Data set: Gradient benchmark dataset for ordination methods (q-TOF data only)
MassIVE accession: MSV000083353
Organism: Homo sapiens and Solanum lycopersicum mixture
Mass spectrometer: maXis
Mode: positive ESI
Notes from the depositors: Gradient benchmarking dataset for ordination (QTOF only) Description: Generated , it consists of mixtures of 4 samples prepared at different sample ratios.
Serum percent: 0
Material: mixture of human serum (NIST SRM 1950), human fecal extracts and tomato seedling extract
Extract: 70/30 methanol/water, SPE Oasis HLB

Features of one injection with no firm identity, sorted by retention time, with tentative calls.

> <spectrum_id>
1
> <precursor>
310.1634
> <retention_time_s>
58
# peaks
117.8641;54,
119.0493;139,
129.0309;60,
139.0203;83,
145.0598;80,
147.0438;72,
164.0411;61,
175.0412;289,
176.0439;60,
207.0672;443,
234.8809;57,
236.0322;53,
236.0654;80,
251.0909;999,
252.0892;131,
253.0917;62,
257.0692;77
Tentative composition C16H24NO5+. The call may need more than this one scan. Confidence 0.69.
Assigned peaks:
119.0493 = C8H7O+
147.0438 = C9H7O2+
251.0909 = C13H15O5+ (C3H9N lost)

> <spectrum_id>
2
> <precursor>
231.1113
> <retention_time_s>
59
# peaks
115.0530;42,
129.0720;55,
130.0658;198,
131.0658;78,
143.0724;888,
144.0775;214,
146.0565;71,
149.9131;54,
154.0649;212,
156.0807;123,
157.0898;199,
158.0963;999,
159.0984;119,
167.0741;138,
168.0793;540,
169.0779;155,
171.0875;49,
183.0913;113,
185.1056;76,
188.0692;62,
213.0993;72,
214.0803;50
Likely Tetrahydroharman-3-carboxylic acid, CC1NC(C(=O)O)Cc2c1[nH]c1ccccc21 (C13H14N2O2, [M+H]+). Confidence 0.72.
Structure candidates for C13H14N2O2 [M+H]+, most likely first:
Tetrahydroharman-3-carboxylic acid, CC1NC(C(=O)O)Cc2c1[nH]c1ccccc21 72%
CC1c2c([nH]c3ccccc23)CNC1C(=O)O 4%
not listed 24%
Assigned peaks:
115.0530 = C9H7+
143.0724 = C10H9N+•
154.0649 = C11H8N+ (C2H7NO2 lost)
156.0807 = C11H10N+ (C2H5NO2 lost)
158.0963 = C11H12N+ (C2H3NO2 lost)
168.0793 = C12H10N+ (CH5NO2 lost)
183.0913 = C12H11N2+ (CH4O2 lost)
185.1056 = C12H13N2+ (CH2O2 lost)
188.0692 = C11H10NO2+ (C2H5N lost)

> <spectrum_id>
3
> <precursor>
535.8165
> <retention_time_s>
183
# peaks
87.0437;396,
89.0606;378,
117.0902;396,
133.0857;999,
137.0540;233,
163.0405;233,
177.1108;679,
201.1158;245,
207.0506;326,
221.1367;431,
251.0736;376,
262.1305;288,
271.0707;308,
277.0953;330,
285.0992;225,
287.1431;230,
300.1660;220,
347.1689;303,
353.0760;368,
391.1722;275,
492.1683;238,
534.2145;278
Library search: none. Formula: undetermined. Fragments with one fitting formula: 133.0857 C6H13O3+, 87.0437 C4H7O2+. Commonly read as 133.0857 (polyethylene glycol unit), though other structures fit.

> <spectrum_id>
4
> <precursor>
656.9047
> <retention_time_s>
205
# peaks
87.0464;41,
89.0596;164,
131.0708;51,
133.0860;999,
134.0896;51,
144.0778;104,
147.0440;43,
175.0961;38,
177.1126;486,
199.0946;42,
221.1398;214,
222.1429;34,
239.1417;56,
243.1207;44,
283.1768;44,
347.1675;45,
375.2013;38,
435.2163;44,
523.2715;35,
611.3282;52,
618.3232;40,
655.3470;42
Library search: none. Formula: undetermined. Fragments with one fitting formula: 133.0860 C6H13O3+, 89.0596 C4H9O2+. Commonly read as 133.0860 (polyethylene glycol unit), 89.0596 (polyethylene glycol unit), though other structures fit.

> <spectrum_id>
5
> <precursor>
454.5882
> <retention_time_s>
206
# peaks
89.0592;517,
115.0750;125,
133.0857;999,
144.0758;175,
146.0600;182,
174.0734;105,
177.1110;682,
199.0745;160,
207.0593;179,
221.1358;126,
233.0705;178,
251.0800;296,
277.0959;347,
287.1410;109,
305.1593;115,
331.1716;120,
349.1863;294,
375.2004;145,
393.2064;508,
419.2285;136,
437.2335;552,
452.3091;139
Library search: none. Formula: undetermined. Fragments with one fitting formula: 144.0758 C5H10N3O2+, 133.0857 C6H13O3+, 115.0750 C6H11O2+, 89.0592 C4H9O2+. Commonly read as 133.0857 (polyethylene glycol unit), 89.0592 (polyethylene glycol unit), though other structures fit.

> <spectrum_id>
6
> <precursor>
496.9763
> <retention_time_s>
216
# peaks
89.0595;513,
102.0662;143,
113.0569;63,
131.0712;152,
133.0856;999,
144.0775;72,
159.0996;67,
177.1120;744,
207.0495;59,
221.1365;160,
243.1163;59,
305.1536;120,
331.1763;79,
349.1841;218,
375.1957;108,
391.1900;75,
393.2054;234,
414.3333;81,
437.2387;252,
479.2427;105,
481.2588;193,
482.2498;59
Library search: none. Formula: undetermined. Fragments with one fitting formula: 133.0856 C6H13O3+, 89.0595 C4H9O2+. Commonly read as 133.0856 (polyethylene glycol unit), 89.0595 (polyethylene glycol unit), though other structures fit.

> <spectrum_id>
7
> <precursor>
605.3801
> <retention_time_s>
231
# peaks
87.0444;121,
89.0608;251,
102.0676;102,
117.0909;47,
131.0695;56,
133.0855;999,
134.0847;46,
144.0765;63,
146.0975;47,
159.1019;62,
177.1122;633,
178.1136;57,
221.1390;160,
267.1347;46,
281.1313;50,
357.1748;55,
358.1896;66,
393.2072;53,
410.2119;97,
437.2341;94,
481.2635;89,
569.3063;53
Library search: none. Formula: undetermined. Fragments with one fitting formula: 133.0855 C6H13O3+, 131.0695 C6H11O3+. Commonly read as 133.0855 (polyethylene glycol unit), though other structures fit.

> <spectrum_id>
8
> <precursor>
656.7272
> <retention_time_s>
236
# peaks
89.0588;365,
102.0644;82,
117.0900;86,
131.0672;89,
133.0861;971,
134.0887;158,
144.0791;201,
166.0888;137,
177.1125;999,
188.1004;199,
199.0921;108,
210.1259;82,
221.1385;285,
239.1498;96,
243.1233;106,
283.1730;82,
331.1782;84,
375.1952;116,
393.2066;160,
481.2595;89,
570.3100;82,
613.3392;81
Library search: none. Formula: undetermined. Fragments with one fitting formula: 89.0588 C4H9O2+. Commonly read as 89.0588 (polyethylene glycol unit), though other structures fit.

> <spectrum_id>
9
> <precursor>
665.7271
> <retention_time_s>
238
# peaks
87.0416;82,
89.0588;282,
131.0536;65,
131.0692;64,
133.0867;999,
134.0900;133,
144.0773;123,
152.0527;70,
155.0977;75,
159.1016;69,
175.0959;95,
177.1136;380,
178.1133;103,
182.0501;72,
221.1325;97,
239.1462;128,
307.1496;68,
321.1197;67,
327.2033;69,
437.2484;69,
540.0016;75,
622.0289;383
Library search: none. Formula: undetermined. Fragments with one fitting formula: 89.0588 C4H9O2+. Commonly read as 89.0588 (polyethylene glycol unit), though other structures fit.

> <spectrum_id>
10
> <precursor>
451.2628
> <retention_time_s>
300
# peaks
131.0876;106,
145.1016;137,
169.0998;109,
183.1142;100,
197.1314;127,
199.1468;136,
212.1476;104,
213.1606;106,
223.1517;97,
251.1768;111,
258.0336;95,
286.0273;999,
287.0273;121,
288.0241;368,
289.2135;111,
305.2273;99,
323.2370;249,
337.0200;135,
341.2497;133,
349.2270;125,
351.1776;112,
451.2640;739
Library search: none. Formula: undetermined. Fragments with one fitting formula: 169.0998 C13H13+.

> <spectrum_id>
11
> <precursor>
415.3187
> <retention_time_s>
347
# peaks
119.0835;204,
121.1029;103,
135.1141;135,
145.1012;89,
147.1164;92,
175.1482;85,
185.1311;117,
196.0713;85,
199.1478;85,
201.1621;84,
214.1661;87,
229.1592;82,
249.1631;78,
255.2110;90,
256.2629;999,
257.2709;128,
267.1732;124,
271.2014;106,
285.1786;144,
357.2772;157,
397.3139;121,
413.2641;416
Tentative composition C27H43O3+. Some main peaks are unassigned, so the spectrum may be mixed.

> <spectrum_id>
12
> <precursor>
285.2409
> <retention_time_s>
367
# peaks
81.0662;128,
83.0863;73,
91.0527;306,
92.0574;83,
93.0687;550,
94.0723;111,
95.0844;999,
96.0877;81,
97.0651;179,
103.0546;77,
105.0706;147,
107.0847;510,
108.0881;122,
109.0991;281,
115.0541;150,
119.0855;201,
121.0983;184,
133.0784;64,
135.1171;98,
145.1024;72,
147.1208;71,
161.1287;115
Ion formula C17H33O3+; adduct and structure open. This scan alone may not settle the call. Confidence 0.91.
Assigned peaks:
93.0687 = C7H9+
95.0844 = C7H11+
97.0651 = C6H9O+
103.0546 = C8H7+
107.0847 = C8H11+
119.0855 = C9H11+
135.1171 = C10H15+

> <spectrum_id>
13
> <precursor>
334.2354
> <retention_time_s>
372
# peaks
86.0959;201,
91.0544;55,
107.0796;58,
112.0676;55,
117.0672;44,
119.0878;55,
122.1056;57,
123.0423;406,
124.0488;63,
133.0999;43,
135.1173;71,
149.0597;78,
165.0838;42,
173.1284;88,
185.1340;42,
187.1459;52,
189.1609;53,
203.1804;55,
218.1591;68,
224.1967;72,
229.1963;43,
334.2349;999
Ion formula C20H32NO3+; adduct and structure open. This scan alone may not settle the call.

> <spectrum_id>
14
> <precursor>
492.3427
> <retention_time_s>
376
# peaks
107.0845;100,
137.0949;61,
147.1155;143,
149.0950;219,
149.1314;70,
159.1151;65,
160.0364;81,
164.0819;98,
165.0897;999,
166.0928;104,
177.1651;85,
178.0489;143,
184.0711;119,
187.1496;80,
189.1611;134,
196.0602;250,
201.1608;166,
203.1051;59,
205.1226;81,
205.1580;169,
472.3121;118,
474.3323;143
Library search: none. Formula: undetermined. Mass differences fit H2O to 474.3323. Fragments with one fitting formula: 149.1314 C11H17+, 147.1155 C11H15+, 107.0845 C8H11+.

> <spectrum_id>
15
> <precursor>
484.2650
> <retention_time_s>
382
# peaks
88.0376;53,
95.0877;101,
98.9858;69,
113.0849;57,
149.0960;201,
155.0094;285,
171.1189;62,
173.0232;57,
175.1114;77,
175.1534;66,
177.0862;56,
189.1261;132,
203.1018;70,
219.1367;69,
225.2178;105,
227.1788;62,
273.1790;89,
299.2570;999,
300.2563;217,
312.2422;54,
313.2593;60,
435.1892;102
Tentative composition C21H43NO9P+. Confidence 0.80.
Assigned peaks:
149.0960 = C10H13O+
155.0094 = C3H8O5P+
175.1114 = C12H15O+
189.1261 = C13H17O+
219.1367 = C14H19O2+
227.1788 = C17H23+
299.2570 = C18H35O3+

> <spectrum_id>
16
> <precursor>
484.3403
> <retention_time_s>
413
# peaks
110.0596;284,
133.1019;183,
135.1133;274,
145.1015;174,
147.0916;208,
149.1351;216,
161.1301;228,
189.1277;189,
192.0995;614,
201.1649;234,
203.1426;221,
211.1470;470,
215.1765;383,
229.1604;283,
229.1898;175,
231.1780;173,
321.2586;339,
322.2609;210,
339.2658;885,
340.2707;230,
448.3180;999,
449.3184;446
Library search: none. Formula: undetermined. Mass differences fit 2 H2O to 448.3180. Fragments with one fitting formula: 147.0916 C9H11N2+, 110.0596 C6H8NO+.

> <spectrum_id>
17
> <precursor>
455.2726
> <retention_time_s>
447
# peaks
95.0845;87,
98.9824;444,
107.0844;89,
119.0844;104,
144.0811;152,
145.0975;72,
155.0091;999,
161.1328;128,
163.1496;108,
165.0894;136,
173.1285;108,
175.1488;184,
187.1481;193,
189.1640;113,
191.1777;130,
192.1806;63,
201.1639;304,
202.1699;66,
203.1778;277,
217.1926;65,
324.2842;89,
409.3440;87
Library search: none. Formula: undetermined. Fragments with one fitting formula: 119.0844 C9H11+, 107.0844 C8H11+, 95.0845 C7H11+.

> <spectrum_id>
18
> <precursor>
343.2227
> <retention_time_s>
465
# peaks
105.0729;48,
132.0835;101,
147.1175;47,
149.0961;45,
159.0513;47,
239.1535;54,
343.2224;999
Ion formula C20H32NaO3+; adduct and structure open. Another ion of the same compound would help confirm this.

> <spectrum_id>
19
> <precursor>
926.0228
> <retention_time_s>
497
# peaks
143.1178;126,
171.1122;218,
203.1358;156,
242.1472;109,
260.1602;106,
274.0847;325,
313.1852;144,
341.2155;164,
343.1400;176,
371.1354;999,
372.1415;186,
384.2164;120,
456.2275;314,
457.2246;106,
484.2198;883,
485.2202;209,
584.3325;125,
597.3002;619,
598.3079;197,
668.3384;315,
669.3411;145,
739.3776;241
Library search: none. Formula: undetermined. Fragments with one fitting formula: 171.1122 C8H15N2O2+, 143.1178 C7H15N2O+.

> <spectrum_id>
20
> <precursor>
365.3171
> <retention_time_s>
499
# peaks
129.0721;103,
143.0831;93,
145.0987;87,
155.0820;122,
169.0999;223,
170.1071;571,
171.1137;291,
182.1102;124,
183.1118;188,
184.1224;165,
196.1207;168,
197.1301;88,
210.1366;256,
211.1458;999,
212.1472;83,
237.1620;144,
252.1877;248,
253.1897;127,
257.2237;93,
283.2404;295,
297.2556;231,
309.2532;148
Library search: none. Formula: undetermined. Mass differences fit C5H8 to 297.2556. Fragments with one fitting formula: 169.0999 C13H13+.

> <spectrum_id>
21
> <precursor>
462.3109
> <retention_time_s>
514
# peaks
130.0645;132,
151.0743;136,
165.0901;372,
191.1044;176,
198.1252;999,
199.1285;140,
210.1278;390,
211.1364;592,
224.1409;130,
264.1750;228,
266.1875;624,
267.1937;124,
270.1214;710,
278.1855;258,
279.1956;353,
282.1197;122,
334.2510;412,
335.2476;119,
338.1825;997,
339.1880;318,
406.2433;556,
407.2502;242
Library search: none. Formula: undetermined. Fragments with one fitting formula: 130.0645 C9H8N+.

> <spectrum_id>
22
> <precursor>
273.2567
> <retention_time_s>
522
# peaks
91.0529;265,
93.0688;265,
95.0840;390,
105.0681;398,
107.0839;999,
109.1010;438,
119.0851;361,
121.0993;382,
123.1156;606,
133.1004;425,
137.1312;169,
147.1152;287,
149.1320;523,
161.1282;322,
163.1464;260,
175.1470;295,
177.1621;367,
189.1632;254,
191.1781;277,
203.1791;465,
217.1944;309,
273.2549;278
Ion formula C20H33+; adduct and structure open. Confidence 1.00.
Assigned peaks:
91.0529 = C7H7+
93.0688 = C7H9+
109.1010 = C8H13+
119.0851 = C9H11+
123.1156 = C9H15+
133.1004 = C10H13+
137.1312 = C10H17+
147.1152 = C11H15+
149.1320 = C11H17+
163.1464 = C12H19+
175.1470 = C13H19+ (C7H14 lost)
177.1621 = C13H21+ (C7H12 lost)
189.1632 = C14H21+ (C6H12 lost)
191.1781 = C14H23+ (C6H10 lost)
203.1791 = C15H23+ (C5H10 lost)
217.1944 = C16H25+ (C4H8 lost)
273.2549 = precursor
